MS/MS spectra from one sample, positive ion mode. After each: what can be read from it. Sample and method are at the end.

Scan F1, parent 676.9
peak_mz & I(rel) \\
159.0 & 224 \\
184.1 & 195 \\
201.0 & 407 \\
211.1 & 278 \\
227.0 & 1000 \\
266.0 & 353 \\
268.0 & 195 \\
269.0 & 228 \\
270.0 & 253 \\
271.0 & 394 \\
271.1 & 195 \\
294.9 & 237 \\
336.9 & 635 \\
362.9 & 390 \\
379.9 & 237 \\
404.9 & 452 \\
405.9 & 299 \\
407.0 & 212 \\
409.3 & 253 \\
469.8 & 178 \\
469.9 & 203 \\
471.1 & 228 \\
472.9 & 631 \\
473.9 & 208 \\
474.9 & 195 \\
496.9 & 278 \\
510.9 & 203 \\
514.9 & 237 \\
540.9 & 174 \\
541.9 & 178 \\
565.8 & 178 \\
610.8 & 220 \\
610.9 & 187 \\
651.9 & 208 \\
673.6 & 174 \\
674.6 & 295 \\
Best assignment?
Likely inorganic or metal-containing ion. Confidence 0.65. tR 696 s.

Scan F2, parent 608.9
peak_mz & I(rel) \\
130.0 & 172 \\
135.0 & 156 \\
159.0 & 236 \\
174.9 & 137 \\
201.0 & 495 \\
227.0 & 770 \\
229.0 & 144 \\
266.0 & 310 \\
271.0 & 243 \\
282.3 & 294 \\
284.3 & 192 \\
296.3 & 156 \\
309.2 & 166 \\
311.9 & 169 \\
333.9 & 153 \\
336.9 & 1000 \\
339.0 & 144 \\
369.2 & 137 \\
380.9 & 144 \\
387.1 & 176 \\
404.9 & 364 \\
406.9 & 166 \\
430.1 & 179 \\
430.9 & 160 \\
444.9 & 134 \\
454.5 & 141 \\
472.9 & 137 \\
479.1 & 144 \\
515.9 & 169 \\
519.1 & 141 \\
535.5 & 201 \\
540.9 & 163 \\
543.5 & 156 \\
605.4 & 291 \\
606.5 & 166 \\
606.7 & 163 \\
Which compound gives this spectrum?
Likely inorganic or metal-containing ion. Confidence 0.65. tR 697 s.

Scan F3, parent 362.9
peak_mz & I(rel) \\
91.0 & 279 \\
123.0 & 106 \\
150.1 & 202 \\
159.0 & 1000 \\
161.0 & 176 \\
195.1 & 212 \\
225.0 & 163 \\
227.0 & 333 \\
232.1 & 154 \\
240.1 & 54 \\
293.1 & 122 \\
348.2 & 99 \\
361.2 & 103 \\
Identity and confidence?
Likely inorganic or metal-containing ion. This scan alone may not settle the call. Confidence 0.75. tR 698 s.

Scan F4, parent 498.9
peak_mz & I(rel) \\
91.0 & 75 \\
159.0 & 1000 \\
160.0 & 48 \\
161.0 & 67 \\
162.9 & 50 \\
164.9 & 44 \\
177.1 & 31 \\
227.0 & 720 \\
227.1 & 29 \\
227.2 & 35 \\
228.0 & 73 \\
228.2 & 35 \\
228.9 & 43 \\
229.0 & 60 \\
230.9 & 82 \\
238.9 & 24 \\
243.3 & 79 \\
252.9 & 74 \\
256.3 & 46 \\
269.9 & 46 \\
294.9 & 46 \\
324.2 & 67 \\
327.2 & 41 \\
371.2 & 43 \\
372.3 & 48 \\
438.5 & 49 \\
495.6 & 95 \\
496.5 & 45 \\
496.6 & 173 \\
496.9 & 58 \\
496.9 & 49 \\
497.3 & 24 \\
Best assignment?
Likely inorganic or metal-containing ion. Confidence 0.80. tR 698 s.

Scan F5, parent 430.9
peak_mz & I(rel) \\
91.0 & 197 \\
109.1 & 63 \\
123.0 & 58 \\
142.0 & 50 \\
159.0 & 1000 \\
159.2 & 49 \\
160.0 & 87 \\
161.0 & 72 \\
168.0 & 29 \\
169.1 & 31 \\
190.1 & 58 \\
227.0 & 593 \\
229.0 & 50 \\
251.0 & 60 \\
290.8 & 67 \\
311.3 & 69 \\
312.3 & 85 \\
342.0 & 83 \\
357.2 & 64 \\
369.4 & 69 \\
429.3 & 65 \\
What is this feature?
Likely inorganic or metal-containing ion. Confidence 0.80. tR 700 s.

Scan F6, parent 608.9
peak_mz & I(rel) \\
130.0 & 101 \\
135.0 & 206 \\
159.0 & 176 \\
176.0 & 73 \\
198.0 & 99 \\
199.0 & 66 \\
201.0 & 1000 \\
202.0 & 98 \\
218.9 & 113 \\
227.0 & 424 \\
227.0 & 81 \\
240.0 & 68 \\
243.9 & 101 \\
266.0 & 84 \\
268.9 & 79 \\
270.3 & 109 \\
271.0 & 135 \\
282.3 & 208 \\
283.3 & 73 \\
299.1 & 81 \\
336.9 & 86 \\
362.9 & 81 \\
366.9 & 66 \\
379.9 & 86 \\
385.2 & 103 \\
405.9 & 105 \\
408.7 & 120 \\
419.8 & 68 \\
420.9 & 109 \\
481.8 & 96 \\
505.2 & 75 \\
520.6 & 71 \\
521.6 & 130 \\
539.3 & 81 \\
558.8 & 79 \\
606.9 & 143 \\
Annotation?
Likely inorganic or metal-containing ion. Confidence 0.65. tR 704 s.

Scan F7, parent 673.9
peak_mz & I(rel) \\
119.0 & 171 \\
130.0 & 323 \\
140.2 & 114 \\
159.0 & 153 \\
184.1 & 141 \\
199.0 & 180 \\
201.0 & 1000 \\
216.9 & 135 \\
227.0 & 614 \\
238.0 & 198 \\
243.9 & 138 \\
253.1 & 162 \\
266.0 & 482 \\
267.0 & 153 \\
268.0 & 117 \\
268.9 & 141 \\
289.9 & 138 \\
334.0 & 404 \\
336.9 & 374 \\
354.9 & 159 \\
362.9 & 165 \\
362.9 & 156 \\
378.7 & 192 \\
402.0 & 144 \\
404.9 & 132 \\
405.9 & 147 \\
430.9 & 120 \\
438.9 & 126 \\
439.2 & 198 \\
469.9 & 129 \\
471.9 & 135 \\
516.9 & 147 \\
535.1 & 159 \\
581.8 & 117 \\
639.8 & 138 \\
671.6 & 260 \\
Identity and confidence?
Likely inorganic or metal-containing ion. Confidence 0.65. tR 706 s.

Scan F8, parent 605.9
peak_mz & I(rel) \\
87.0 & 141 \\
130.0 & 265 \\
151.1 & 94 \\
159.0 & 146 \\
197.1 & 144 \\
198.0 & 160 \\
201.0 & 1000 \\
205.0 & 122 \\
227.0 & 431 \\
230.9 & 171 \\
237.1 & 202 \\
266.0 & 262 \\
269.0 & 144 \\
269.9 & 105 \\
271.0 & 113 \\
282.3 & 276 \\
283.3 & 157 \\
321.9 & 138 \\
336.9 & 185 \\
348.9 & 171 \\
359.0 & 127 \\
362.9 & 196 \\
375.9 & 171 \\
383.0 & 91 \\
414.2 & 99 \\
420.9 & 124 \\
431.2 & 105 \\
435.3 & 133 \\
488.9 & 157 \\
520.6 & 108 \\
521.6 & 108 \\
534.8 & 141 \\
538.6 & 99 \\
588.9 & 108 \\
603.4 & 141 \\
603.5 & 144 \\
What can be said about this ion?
Likely inorganic or metal-containing ion. Confidence 0.65. tR 706 s.

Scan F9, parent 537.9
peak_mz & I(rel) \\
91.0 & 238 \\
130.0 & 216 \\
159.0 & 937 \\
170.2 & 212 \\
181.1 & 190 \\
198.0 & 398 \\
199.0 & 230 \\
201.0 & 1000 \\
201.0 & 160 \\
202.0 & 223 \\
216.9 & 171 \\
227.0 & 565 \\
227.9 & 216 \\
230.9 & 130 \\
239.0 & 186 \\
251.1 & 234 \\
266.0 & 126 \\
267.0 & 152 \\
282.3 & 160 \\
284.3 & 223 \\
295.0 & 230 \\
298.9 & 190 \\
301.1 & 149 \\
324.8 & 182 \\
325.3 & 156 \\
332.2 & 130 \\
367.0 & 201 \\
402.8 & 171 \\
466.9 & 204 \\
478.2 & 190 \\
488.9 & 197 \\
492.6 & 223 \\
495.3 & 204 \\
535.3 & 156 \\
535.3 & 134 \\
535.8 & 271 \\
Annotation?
Likely inorganic or metal-containing ion. Confidence 0.65. tR 708 s.

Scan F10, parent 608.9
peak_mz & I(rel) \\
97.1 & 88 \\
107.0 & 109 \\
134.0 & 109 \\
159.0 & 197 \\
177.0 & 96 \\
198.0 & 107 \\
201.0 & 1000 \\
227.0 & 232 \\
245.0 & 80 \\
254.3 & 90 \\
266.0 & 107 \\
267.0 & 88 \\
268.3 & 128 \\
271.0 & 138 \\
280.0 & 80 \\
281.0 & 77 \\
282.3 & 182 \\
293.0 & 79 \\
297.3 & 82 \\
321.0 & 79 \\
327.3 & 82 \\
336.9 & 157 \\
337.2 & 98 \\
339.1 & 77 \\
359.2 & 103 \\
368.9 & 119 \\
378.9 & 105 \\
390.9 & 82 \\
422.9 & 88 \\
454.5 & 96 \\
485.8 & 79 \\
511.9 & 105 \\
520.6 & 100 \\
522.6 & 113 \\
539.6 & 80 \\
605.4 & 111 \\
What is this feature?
Likely inorganic or metal-containing ion. Confidence 0.65. tR 712 s.

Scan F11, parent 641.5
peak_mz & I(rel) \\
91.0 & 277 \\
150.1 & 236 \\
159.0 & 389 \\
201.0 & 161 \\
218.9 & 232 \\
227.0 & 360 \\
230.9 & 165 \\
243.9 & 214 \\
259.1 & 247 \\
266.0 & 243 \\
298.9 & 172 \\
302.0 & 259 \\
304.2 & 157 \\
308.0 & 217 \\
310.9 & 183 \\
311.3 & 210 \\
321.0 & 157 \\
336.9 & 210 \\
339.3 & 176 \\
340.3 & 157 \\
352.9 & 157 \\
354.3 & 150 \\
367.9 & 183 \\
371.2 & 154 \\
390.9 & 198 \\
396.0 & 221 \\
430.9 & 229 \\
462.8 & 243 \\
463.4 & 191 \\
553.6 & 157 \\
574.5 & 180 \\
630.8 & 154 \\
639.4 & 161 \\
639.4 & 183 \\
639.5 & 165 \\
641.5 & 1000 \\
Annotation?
Likely inorganic or metal-containing ion. Confidence 0.65. tR 714 s.

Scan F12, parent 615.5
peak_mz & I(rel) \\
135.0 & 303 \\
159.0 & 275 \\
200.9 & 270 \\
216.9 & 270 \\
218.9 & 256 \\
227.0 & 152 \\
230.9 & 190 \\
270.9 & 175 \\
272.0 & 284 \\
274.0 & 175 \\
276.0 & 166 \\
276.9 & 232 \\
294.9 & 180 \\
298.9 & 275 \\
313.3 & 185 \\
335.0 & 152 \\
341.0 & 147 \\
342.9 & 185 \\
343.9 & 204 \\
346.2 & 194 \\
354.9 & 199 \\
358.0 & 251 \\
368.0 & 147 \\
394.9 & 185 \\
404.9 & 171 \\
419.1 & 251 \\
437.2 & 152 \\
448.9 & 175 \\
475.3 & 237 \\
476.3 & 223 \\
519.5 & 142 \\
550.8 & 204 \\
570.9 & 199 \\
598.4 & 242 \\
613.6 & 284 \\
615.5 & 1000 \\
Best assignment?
Likely inorganic or metal-containing ion. Confidence 0.65. tR 716 s.

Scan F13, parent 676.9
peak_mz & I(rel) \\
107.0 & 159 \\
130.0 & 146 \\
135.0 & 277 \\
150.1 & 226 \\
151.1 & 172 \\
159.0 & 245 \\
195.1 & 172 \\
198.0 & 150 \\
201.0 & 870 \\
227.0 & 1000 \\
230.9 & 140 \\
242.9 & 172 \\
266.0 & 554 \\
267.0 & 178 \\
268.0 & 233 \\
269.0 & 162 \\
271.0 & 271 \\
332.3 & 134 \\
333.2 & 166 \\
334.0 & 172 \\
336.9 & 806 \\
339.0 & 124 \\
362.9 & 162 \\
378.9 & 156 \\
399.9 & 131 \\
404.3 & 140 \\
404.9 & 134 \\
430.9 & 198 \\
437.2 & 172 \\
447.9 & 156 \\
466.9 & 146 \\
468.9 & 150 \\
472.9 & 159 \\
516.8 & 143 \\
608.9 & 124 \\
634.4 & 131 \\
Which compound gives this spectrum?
Likely inorganic or metal-containing ion. Confidence 0.65. tR 730 s.

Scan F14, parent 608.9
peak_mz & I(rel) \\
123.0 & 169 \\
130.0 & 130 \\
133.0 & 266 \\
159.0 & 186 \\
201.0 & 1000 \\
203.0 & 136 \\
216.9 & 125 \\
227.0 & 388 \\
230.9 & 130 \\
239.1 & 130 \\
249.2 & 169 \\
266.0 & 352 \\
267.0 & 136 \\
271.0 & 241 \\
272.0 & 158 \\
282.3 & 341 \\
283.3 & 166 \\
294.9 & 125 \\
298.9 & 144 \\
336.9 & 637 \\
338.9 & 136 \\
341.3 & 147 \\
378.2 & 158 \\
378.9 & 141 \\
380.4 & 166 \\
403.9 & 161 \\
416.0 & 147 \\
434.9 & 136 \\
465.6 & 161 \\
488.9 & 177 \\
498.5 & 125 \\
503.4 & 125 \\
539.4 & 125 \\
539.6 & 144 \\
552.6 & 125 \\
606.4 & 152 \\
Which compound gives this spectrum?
Likely inorganic or metal-containing ion. Confidence 0.65. tR 730 s.

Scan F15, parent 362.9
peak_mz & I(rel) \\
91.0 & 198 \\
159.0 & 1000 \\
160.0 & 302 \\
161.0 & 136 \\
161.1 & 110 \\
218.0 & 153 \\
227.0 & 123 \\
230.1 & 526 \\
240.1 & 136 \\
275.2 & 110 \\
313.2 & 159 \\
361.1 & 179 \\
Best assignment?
Likely inorganic or metal-containing ion. This scan alone may not settle the call. Confidence 0.74. tR 731 s.

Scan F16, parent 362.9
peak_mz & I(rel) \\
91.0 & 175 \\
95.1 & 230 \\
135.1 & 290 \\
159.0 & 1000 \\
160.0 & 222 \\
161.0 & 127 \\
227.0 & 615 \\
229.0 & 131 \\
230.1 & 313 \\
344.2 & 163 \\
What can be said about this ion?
Likely inorganic or metal-containing ion. This scan alone may not settle the call. Confidence 0.61. tR 732 s.

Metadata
Species: Homo sapiens
MS platform: maXis
Material: sputum
Extract: ethyl acetate then methanol
Clinical group: cystic fibrosis
Method: Bruker maXis qTOF, positive mode, LC-MS/MS
Dataset: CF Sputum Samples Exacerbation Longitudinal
